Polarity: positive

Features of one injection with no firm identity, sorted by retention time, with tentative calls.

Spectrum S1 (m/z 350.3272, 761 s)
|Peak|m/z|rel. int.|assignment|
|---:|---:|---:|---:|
|1|333.274|41.6||
|2|315.268|6.9||
|3|305.285|5.3||
|4|227.201|4.2||
|5|193.158|4.7||
|6|175.148|4.9|C13H19+ (C6H25NO4 lost)|
|7|161.133|5.1|C12H17+ (C7H27NO4 lost)|
|8|151.096|100.0|C6H15O4+ (C13H29N lost)|
|9|135.117|8.5|C10H15+|
|10|133.101|6.4|C10H13+|
|11|133.086|22.5||
|12|123.117|5.3|C9H15+|
|13|121.101|11.7|C9H13+|
|14|119.085|6.7|C9H11+|
|15|109.101|10.0|C8H13+|
|16|107.086|9.1|C8H11+|
|17|107.070|6.5|C4H11O3+|
|18|105.070|4.8|C8H9+|
|19|97.101|5.5|C7H13+|
|20|97.065|5.1|C6H9O+|
|21|95.085|17.4|C7H11+|
|22|95.049|4.5|C6H7O+|
|23|93.070|10.1|C7H9+|
|24|89.060|74.8||
|25|85.101|37.3|C6H13+|
|26|83.086|8.5|C6H11+|
|27|81.070|14.9|C6H9+|
|28|79.054|5.8|C6H7+|
Result: [M+NH4]+ of C19H40O4; a weak lead is 2-[2-(2-tridecoxyethoxy)ethoxy]ethanol, CCCCCCCCCCCCCOCCOCCOCCO or something close to it. Class: Organooxygen compounds. (p = 0.52).
Chance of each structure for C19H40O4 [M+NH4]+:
  0.52 2-[2-(2-tridecoxyethoxy)ethoxy]ethanol, CCCCCCCCCCCCCOCCOCCOCCO
  0.48 something else

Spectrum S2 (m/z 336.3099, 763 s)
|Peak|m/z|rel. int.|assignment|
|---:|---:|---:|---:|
|1|319.296|7.8||
|2|319.261|8.7||
|3|301.288|3.2||
|4|295.208|3.0||
|5|291.268|3.7||
|6|209.154|3.1||
|7|179.128|4.1|C8H19O4+ (C10H23N lost)|
|8|167.143|4.1|C11H19O+ (C7H23NO3 lost)|
|9|151.097|100.0|C6H15O4+ (C12H27N lost)|
|10|149.132|3.2||
|11|135.117|3.4||
|12|133.086|20.9||
|13|123.117|3.8||
|14|121.101|8.3|C9H13+|
|15|119.085|3.8||
|16|117.091|7.7|C6H13O2+|
|17|111.117|8.2|C8H15+|
|18|111.080|3.3||
|19|109.101|12.9|C8H13+|
|20|107.085|7.4|C8H11+|
|21|107.070|4.1|C4H11O3+|
|22|97.101|12.6|C7H13+|
|23|95.086|23.1|C7H11+|
|24|93.070|3.5||
|25|89.060|80.4||
|26|85.101|40.6|C6H13+|
|27|83.086|18.9|C6H11+|
|28|81.070|15.0|C6H9+|
Result: Likely Triethylene Glycol Monododecyl Ether, CCCCCCCCCCCCOCCOCCOCCO or a close isomer (C18H38O4, [M+NH4]+). (p = 0.77).
Chance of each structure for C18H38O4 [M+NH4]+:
  0.77 Triethylene Glycol Monododecyl Ether, CCCCCCCCCCCCOCCOCCOCCO
  0.03 2-[2-[2-(3-methylundecoxy)ethoxy]ethoxy]ethanol, CCCCCCCCC(C)CCOCCOCCOCCO
  0.20 something else

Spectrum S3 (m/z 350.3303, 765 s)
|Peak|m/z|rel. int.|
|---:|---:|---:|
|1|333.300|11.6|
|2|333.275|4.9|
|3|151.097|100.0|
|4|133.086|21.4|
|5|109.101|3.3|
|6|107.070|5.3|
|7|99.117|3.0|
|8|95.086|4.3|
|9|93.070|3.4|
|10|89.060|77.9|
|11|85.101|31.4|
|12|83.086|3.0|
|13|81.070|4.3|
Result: By mass alone: 133.086 C6H13O3+, 107.070 C4H11O3+, 89.060 C4H9O2+, 85.101 C6H13+. Often a marker: 133.086 (polyethylene glycol unit), 89.060 (polyethylene glycol unit); isomers are possible. Formula: undetermined. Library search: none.

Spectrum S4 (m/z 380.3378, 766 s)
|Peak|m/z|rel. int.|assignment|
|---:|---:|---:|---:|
|1|363.311|34.6|C20H43O5+ (NH3 lost)|
|2|257.248|3.2||
|3|195.123|31.0|C8H19O5+ (C12H27N lost)|
|4|177.112|9.4||
|5|151.096|5.6|C6H15O4+|
|6|133.086|40.8||
|7|107.070|6.8|C4H11O3+|
|8|97.101|3.2||
|9|89.060|100.0||
|10|85.101|17.1|C6H13+|
Result: Likely 3,6,9,12-Tetraoxatetracosan-1-ol, CCCCCCCCCCCCOCCOCCOCCOCCO or a close isomer (C20H42O5, [M+NH4]+). (p = 0.83).
Chance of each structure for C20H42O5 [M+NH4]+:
  0.83 3,6,9,12-Tetraoxatetracosan-1-ol, CCCCCCCCCCCCOCCOCCOCCOCCO
  0.06 2-[2-[2-[2-(3-methylundecoxy)ethoxy]ethoxy]ethoxy]ethanol, CCCCCCCCC(C)CCOCCOCCOCCOCCO
  0.11 something else

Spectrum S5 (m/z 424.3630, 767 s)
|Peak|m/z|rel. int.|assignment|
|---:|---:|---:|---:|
|1|407.337|29.3|C22H47O6+ (NH3 lost)|
|2|257.247|5.5||
|3|239.149|19.4|C10H23O6+ (C12H27N lost)|
|4|195.123|3.2||
|5|177.112|11.1||
|6|151.096|4.2|C6H15O4+|
|7|133.086|53.4||
|8|97.101|3.5||
|9|89.060|100.0||
|10|85.101|16.9|C6H13+|
Result: Likely Laureth-5, CCCCCCCCCCCCOCCOCCOCCOCCOCCO or a close isomer (C22H46O6, [M+NH4]+). Class: Organooxygen compounds. (p = 0.82).
Chance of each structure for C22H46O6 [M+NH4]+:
  0.82 Laureth-5, CCCCCCCCCCCCOCCOCCOCCOCCOCCO
  0.18 something else

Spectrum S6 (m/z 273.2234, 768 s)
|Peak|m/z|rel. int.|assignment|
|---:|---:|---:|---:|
|1|273.224|100.0|C16H33OS+ (precursor)|
|2|255.211|2.9||
|3|217.160|1.7||
|4|175.115|1.8|C9H19OS+ (C7H14 lost)|
|5|161.099|1.8|C8H17OS+ (C8H16 lost)|
|6|135.080|1.9||
|7|131.842|1.4||
|8|123.117|1.7|C9H15+ (C7H18OS lost)|
|9|119.053|1.6|C5H11OS+ (C11H22 lost)|
|10|111.117|7.0|C8H15+ (C8H18OS lost)|
|11|109.102|3.3|C8H13+ (C8H20OS lost)|
|12|101.042|1.3|C5H9S+ (C11H24O lost)|
|13|97.101|15.4|C7H13+ (C9H20OS lost)|
|14|95.086|3.0|C7H11+ (C9H22OS lost)|
|15|91.021|3.3|C3H7OS+ (C13H26 lost)|
|16|87.026|2.4|C4H7S+ (C12H26O lost)|
|17|85.101|2.6|C6H13+ (C10H20OS lost)|
|18|83.086|10.9|C6H11+ (C10H22OS lost)|
|19|81.070|5.9|C6H9+ (C10H24OS lost)|
|20|77.006|8.2|C2H5OS+ (C14H28 lost)|
Result: Likely formula C16H32OS ([M+H]+, ion C16H33OS+). (p = 0.87)

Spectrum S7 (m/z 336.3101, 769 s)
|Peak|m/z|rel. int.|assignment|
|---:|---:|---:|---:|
|1|319.284|20.5|C18H39O4+ (NH3 lost)|
|2|151.096|63.4|C6H15O4+ (C12H27N lost)|
|3|133.086|29.2||
|4|107.070|5.3|C4H11O3+|
|5|89.060|100.0||
|6|85.101|16.6|C6H13+|
Result: Likely Triethylene Glycol Monododecyl Ether, CCCCCCCCCCCCOCCOCCOCCO or a close isomer (C18H38O4, [M+NH4]+). (p = 0.72).
Chance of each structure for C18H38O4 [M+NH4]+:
  0.72 Triethylene Glycol Monododecyl Ether, CCCCCCCCCCCCOCCOCCOCCO
  0.06 2-[2-[2-(10-methylundecoxy)ethoxy]ethoxy]ethanol, CC(C)CCCCCCCCCOCCOCCOCCO
  0.05 2-[2-[2-(3-methylundecoxy)ethoxy]ethoxy]ethanol, CCCCCCCCC(C)CCOCCOCCOCCO
  0.04 2-[2-[2-(9-methylundecoxy)ethoxy]ethoxy]ethanol, CCC(C)CCCCCCCCOCCOCCOCCO
  0.03 2-[2-[2-(5-methylundecoxy)ethoxy]ethoxy]ethanol, CCCCCCC(C)CCCCOCCOCCOCCO
  0.10 something else

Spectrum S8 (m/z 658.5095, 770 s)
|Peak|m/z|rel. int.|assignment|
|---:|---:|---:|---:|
|1|641.313|3.2||
|2|585.252|3.4||
|3|459.279|17.4|C20H43O11+ (C13H29N lost)|
|4|221.139|3.8||
|5|177.112|25.0|C8H17O4+|
|6|133.086|75.7|C6H13O3+|
|7|131.070|3.7||
|8|89.060|100.0|C4H9O2+|
|9|87.044|7.1|C4H7O2+|
Result: Likely formula C33H68O11 ([M+NH4]+, ion C33H72NO11+). (p = 0.78).
Chance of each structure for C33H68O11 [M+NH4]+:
  0.23 C13-Alcohol-10-ethoxylate, CCCCCCCCCCCCCOCCOCCOCCOCCOCCOCCOCCOCCOCCOCCO
  0.20 CCCCCCCCCCCC(C)OCCOCCOCCOCCOCCOCCOCCOCCOCCOCCO
  0.05 CC(C)CCCCCCCCCCOCCOCCOCCOCCOCCOCCOCCOCCOCCOCCO
  0.52 something else

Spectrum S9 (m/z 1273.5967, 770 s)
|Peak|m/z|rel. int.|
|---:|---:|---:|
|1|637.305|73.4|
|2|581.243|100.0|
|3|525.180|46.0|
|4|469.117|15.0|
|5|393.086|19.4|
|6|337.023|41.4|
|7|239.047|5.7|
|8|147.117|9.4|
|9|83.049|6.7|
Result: By mass alone: 147.117 C11H15+, 83.049 C5H7O+. Formula: undetermined. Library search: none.

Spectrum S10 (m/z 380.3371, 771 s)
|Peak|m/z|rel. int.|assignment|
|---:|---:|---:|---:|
|1|363.311|41.9|C20H43O5+ (NH3 lost)|
|2|257.247|3.6||
|3|195.123|33.4|C8H19O5+ (C12H27N lost)|
|4|177.112|9.8||
|5|151.097|6.2|C6H15O4+|
|6|133.086|44.4||
|7|107.070|6.7|C4H11O3+|
|8|89.060|100.0||
|9|85.101|16.3|C6H13+|
Result: Likely 3,6,9,12-Tetraoxatetracosan-1-ol, CCCCCCCCCCCCOCCOCCOCCOCCO or a close isomer (C20H42O5, [M+NH4]+). (p = 0.83).
Chance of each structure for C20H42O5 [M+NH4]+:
  0.83 3,6,9,12-Tetraoxatetracosan-1-ol, CCCCCCCCCCCCOCCOCCOCCOCCO
  0.06 2-[2-[2-[2-(3-methylundecoxy)ethoxy]ethoxy]ethoxy]ethanol, CCCCCCCCC(C)CCOCCOCCOCCOCCO
  0.11 something else

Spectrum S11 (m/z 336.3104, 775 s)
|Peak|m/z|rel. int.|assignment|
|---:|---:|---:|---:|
|1|319.284|19.9|C18H39O4+ (NH3 lost)|
|2|151.097|60.3|C6H15O4+ (C12H27N lost)|
|3|133.086|28.6||
|4|107.070|5.7|C4H11O3+|
|5|89.060|100.0||
|6|85.101|17.4|C6H13+|
Result: Likely Triethylene Glycol Monododecyl Ether, CCCCCCCCCCCCOCCOCCOCCO or a close isomer (C18H38O4, [M+NH4]+). Class: Organooxygen compounds. (p = 0.72).
Chance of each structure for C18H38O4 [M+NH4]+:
  0.72 Triethylene Glycol Monododecyl Ether, CCCCCCCCCCCCOCCOCCOCCO
  0.06 2-[2-[2-(10-methylundecoxy)ethoxy]ethoxy]ethanol, CC(C)CCCCCCCCCOCCOCCOCCO
  0.05 2-[2-[2-(3-methylundecoxy)ethoxy]ethoxy]ethanol, CCCCCCCCC(C)CCOCCOCCOCCO
  0.04 2-[2-[2-(9-methylundecoxy)ethoxy]ethoxy]ethanol, CCC(C)CCCCCCCCOCCOCCOCCO
  0.03 2-[2-[2-(5-methylundecoxy)ethoxy]ethoxy]ethanol, CCCCCCC(C)CCCCOCCOCCOCCO
  0.10 something else

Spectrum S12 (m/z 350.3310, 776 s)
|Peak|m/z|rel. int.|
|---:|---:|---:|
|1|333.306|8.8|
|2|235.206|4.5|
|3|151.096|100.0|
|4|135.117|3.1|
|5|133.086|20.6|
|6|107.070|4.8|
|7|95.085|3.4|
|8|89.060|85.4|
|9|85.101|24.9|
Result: By mass alone: 89.060 C4H9O2+, 85.101 C6H13+. Often a marker: 89.060 (polyethylene glycol unit); isomers are possible. Formula: undetermined. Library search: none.

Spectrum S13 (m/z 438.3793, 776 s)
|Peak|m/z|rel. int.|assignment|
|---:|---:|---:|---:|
|1|239.149|80.5|C10H23O6+ (C13H29N lost)|
|2|195.122|5.8|C8H19O5+|
|3|177.112|11.0||
|4|151.096|6.7|C6H15O4+|
|5|133.086|73.9||
|6|89.060|100.0||
Result: Likely formula C23H48O6 ([M+NH4]+, ion C23H52NO6+). (p = 0.89).
Chance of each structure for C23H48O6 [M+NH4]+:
  0.20 2-[2-[2-[2-(2-tridecoxyethoxy)ethoxy]ethoxy]ethoxy]ethanol, CCCCCCCCCCCCCOCCOCCOCCOCCOCCO
  0.11 CCCCCCCCCCCC(C)OCCOCCOCCOCCOCCO (in silico)
  0.69 something else

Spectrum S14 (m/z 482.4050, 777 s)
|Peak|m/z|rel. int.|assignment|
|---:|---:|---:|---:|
|1|283.175|61.8|C12H27O7+ (C13H29N lost)|
|2|239.149|4.0||
|3|195.123|4.5|C8H19O5+|
|4|177.112|21.9||
|5|133.086|66.2||
|6|89.060|100.0||
Result: Likely formula C25H52O7 ([M+NH4]+, ion C25H56NO7+). Class: Organooxygen compounds. (p = 0.89).
Chance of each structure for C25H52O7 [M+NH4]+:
  0.27 CCCCCCCCCCCCCOCCOCCOCCOCCOCCOCCO
  0.08 CCCCCCCCCCCC(C)OCCOCCOCCOCCOCCOCCO (in silico)
  0.65 something else

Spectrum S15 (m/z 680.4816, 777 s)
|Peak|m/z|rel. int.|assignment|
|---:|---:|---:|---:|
|1|663.454|32.4|C42H64O4P+ (NH3 lost)|
|2|607.391|53.3|C38H56O4P+ (C4H11N lost)|
|3|551.328|51.1|C34H48O4P+ (C8H19N lost)|
|4|495.266|100.0|C30H40O4P+ (C12H27N lost)|
|5|439.203|57.2|C26H32O4P+|
|6|383.141|31.2|C22H24O4P+|
|7|327.077|13.3|C18H16O4P+|
Result: [M+NH4]+ of C42H63O4P, probably Tris(2,4-di-tert-butylphenyl)phosphate, CC(C)(C)c1ccc(OP(=O)(Oc2ccc(C(C)(C)C)cc2C(C)(C)C)Oc2ccc(C(C)(C)C)cc2C(C)(C)C)c(C(C)(C)C)c1. (p = 0.84).
Chance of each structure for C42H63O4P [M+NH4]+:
  0.84 Tris(2,4-di-tert-butylphenyl)phosphate, CC(C)(C)c1ccc(OP(=O)(Oc2ccc(C(C)(C)C)cc2C(C)(C)C)Oc2ccc(C(C)(C)C)cc2C(C)(C)C)c(C(C)(C)C)c1
  0.16 something else

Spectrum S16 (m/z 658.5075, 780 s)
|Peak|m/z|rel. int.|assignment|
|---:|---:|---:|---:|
|1|459.280|18.6|C20H43O11+ (C13H29N lost)|
|2|177.112|19.4|C8H17O4+|
|3|133.086|61.2|C6H13O3+|
|4|89.060|100.0|C4H9O2+|
|5|87.044|9.1|C4H7O2+|
Result: Likely formula C33H68O11 ([M+NH4]+, ion C33H72NO11+). Class: Organooxygen compounds. (p = 0.78).
Chance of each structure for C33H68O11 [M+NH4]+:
  0.23 C13-Alcohol-10-ethoxylate, CCCCCCCCCCCCCOCCOCCOCCOCCOCCOCCOCCOCCOCCOCCO
  0.20 CCCCCCCCCCCC(C)OCCOCCOCCOCCOCCOCCOCCOCCOCCOCCO
  0.05 CC(C)CCCCCCCCCCOCCOCCOCCOCCOCCOCCOCCOCCOCCOCCO
  0.52 something else

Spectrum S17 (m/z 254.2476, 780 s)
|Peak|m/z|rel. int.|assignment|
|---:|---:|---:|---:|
|1|254.247|100.0|C16H32NO+ (precursor)|
|2|237.221|24.7|C16H29O+ (NH3 lost)|
|3|219.211|27.5|C16H27+ (H2O + NH3 lost)|
|4|212.237|11.9|C14H30N+ (C2H2O lost)|
|5|163.148|4.6||
|6|149.133|15.8||
|7|142.123|4.2|C8H16NO+ (C8H16 lost)|
|8|139.112|4.2|C9H15O+ (C7H17N lost)|
|9|135.117|20.6|C10H15+ (C6H17NO lost)|
|10|131.069|3.5||
|11|125.132|3.4|C9H17+ (C7H15NO lost)|
|12|123.117|11.0|C9H15+ (C7H17NO lost)|
|13|121.101|18.8|C9H13+ (C7H19NO lost)|
|14|114.091|12.0|C6H12NO+ (C10H20 lost)|
|15|111.117|13.6|C8H15+ (C8H17NO lost)|
|16|111.080|13.9|C7H11O+ (C9H21N lost)|
|17|109.101|12.8|C8H13+ (C8H19NO lost)|
|18|107.086|11.4|C8H11+ (C8H21NO lost)|
|19|100.076|10.4|C5H10NO+ (C11H22 lost)|
|20|97.101|29.8|C7H13+ (C9H19NO lost)|
|21|97.065|12.5|C6H9O+ (C10H23N lost)|
|22|95.085|19.9|C7H11+ (C9H21NO lost)|
|23|93.070|5.4|C7H9+ (C9H23NO lost)|
|24|87.044|9.4||
|25|86.060|3.0|C4H8NO+ (C12H24 lost)|
|26|85.101|4.2|C6H13+ (C10H19NO lost)|
|27|83.086|46.8|C6H11+ (C10H21NO lost)|
|28|81.070|18.4|C6H9+ (C10H23NO lost)|
Result: Likely formula C16H31NO ([M+H]+, ion C16H32NO+). (p = 0.73)

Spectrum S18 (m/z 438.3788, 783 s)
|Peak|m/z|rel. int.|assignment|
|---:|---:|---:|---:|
|1|239.149|79.0|C10H23O6+ (C13H29N lost)|
|2|195.123|4.9|C8H19O5+|
|3|177.112|11.0||
|4|151.096|6.3|C6H15O4+|
|5|133.086|73.6||
|6|89.060|100.0||
Result: Likely formula C23H48O6 ([M+NH4]+, ion C23H52NO6+). Class: Organooxygen compounds. (p = 0.89).
Chance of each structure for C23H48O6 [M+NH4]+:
  0.20 2-[2-[2-[2-(2-tridecoxyethoxy)ethoxy]ethoxy]ethoxy]ethanol, CCCCCCCCCCCCCOCCOCCOCCOCCOCCO
  0.11 CCCCCCCCCCCC(C)OCCOCCOCCOCCOCCO (in silico)
  0.69 something else

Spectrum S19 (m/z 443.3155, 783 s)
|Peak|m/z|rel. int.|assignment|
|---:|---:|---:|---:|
|1|225.148|21.4|C13H21O3+|
|2|219.174|100.0|C15H23O+|
|3|203.143|4.6|C14H19O+|
Result: Likely formula C28H42O4 ([M+H]+, ion C28H43O4+). A better scan would help confirm this. (p = 0.86)
